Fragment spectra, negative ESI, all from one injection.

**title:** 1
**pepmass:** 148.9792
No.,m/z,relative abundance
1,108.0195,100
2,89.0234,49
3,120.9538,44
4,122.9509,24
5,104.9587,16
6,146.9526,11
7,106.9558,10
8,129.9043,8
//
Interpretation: No formula scored well. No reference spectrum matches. The spectrum may be mixed. RT = 1.6 min Energy setting: 40.

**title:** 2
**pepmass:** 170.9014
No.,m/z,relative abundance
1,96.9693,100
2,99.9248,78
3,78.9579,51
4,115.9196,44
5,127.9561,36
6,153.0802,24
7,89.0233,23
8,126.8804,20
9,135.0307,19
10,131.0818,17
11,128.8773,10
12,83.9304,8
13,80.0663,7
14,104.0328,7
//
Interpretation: Reads as inorganic or metal-containing ion. Confidence 0.80. The spectrum may be mixed. RT = 1.6 min Energy setting: 40.

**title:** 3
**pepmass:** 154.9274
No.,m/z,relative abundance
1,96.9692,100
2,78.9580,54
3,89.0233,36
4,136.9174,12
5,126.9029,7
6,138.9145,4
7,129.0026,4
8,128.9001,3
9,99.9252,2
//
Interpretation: Reads as inorganic or metal-containing ion. Confidence 0.80. RT = 1.6 min Energy setting: 40.

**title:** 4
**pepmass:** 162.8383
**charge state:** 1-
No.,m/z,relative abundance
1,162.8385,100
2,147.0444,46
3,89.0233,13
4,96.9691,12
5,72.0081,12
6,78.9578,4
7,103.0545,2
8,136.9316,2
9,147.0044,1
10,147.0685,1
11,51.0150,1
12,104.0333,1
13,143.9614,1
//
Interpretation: No formula scored well. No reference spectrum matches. RT = 1.6 min Energy setting: 40.

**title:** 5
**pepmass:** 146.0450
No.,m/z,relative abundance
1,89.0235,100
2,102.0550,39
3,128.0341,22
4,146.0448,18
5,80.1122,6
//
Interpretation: C5H8NO4-; most likely C5H9NO4 as [M-H]-. No structure assigned. Confidence 0.90. RT = 1.6 min Energy setting: 40.
Peak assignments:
- 146.0448: C5H8NO4- (precursor)
- 128.0341: C5H6NO3- (H2O lost)
- 102.0550: C4H8NO2- (CO2 lost)
- 89.0235: C3H5O3- (C2H3NO lost)
Candidates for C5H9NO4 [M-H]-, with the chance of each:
- glutamic acid, NC(CCC(=O)O)C(=O)O 0.39
- something else 0.61

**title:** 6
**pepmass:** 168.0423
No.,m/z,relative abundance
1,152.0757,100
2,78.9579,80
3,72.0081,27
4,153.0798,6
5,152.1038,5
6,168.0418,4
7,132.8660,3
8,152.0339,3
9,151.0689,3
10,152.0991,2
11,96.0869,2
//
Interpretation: Best ion formula, uncertain: C4H11NO4P-. A better scan would help confirm this. RT = 1.6 min Energy setting: 40.

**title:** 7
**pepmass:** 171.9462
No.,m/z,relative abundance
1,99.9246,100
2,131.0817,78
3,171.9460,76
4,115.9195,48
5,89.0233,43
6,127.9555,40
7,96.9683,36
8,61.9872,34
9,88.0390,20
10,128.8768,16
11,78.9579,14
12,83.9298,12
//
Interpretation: Reads as inorganic or metal-containing ion. Confidence 0.80. RT = 1.6 min Energy setting: 40.

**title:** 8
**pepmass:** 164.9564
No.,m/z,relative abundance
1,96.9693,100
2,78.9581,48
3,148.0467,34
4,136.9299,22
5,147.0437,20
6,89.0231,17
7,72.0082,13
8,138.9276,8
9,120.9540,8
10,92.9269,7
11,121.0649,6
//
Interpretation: No formula scored well. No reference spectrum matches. The spectrum may be mixed. RT = 1.6 min Energy setting: 40.

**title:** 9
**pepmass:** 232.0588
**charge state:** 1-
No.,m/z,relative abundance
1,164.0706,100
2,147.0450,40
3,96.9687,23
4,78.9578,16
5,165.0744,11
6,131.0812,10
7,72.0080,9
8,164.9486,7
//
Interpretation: Likely Phenylalanine, NC(Cc1ccccc1)C(=O)O (C9H11NO2, [M-H+HCOONa]-). This ion alone may not settle the call. Confidence 0.84. RT = 1.6 min Energy setting: 40.
Peak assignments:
- 164.0706: C9H10NO2- (CHNaO2 lost)
- 147.0450: C9H7O2- (CH4NNaO2 lost)
- 72.0080: C2H2NO2-

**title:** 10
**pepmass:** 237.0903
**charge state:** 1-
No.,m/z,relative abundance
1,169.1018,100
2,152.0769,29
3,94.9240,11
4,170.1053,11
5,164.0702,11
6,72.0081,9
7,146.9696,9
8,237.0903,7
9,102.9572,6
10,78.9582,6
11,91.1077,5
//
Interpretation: No formula scored well. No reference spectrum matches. RT = 1.6 min Energy setting: 40.

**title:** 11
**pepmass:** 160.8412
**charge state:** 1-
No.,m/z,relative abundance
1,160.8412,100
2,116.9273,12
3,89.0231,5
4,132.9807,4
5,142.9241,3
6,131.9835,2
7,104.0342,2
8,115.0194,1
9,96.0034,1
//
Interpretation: Reads as inorganic or metal-containing ion. Confidence 0.80. RT = 1.6 min Energy setting: 40.

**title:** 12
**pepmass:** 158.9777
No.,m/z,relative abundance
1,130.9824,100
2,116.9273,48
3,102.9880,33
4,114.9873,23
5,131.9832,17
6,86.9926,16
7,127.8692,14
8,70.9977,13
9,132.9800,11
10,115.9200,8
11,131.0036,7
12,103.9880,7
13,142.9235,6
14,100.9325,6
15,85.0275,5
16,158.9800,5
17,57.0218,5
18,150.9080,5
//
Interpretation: Precursor loses CO to 130.9824, CO2 to 114.9873. No formula scored well. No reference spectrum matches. RT = 1.6 min Energy setting: 40.

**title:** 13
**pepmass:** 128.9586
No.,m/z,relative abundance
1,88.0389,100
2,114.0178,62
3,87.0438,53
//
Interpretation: Composition C3HN2S2-; not identified further. A better scan would help confirm this. Some main peaks are unassigned, so the spectrum may be mixed. RT = 1.6 min Energy setting: 40.

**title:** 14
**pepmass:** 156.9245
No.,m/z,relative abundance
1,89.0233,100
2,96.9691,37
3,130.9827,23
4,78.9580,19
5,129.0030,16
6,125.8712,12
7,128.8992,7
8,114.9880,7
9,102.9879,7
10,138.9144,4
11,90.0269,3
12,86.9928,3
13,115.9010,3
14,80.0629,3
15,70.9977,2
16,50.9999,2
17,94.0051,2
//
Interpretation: Reads as inorganic or metal-containing ion. Confidence 0.80. The spectrum may be mixed. RT = 1.6 min Energy setting: 40.

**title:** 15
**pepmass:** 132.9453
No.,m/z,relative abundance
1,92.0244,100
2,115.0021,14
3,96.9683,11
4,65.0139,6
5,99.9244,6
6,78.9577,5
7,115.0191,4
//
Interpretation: No formula scored well. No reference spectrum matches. The spectrum may be mixed. RT = 1.6 min Energy setting: 40.

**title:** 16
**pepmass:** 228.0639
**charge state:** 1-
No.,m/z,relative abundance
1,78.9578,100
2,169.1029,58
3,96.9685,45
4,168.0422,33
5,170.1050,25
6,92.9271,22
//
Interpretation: Best ion formula, uncertain: C6H15NO6P-. A better scan would help confirm this. Confidence 0.88. RT = 1.6 min Energy setting: 40.
Peak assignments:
- 168.0422: C4H11NO4P- (C2H4O2 lost)
- 96.9685: H2O4P-
- 78.9578: O3P-

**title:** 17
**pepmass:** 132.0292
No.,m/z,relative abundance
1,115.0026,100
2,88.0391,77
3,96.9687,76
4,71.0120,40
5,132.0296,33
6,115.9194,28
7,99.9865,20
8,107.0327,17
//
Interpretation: Precursor loses NH3 to 115.0026, CO2 to 88.0391. No formula scored well. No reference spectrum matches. RT = 1.6 min Energy setting: 40.

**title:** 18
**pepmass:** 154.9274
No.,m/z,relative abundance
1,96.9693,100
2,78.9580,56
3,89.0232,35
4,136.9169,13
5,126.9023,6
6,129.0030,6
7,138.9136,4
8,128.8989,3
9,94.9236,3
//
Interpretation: Reads as inorganic or metal-containing ion. Confidence 0.80. RT = 1.6 min Energy setting: 40.

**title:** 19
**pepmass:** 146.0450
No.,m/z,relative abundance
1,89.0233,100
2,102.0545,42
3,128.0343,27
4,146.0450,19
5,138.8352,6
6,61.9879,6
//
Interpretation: C5H8NO4-; most likely C5H9NO4 as [M-H]-. No structure assigned. Confidence 0.90. RT = 1.7 min Energy setting: 40.
Peak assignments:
- 146.0450: C5H8NO4- (precursor)
- 128.0343: C5H6NO3- (H2O lost)
- 102.0545: C4H8NO2- (CO2 lost)
- 89.0233: C3H5O3- (C2H3NO lost)
Candidates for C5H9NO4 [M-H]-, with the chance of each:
- glutamic acid, NC(CCC(=O)O)C(=O)O 0.39
- something else 0.61

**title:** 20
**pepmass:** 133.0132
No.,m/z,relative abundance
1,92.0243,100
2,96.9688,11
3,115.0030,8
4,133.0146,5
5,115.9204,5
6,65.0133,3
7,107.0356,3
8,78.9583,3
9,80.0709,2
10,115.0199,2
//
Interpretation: No formula scored well. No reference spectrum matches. The spectrum may be mixed. RT = 1.7 min Energy setting: 40.

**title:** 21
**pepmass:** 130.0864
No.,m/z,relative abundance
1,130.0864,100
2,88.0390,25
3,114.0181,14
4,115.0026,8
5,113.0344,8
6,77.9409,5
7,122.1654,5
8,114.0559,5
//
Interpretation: Precursor loses C3H6 to 88.0390. No formula scored well. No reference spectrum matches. RT = 1.7 min Energy setting: 40.

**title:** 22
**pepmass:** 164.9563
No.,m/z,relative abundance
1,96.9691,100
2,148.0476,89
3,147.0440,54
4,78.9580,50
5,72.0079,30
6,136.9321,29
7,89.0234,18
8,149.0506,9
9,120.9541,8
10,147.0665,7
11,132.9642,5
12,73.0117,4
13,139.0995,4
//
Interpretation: No formula scored well. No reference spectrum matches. The spectrum may be mixed. RT = 1.7 min Energy setting: 40.

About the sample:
Sample origin: Homo sapiens
MS platform: Thermo Q Exactive HF-X Orbitrap
Preparation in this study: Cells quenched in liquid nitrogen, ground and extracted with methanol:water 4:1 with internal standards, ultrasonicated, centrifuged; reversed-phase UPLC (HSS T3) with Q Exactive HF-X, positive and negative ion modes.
Genotype: ESRP1 knockdown (shRNA)
Method: negative ion mode
Strain: SNU-668 Erastin-resistant
Material: gastric cancer cells
Sample metadata: treatment: Knockout
Study: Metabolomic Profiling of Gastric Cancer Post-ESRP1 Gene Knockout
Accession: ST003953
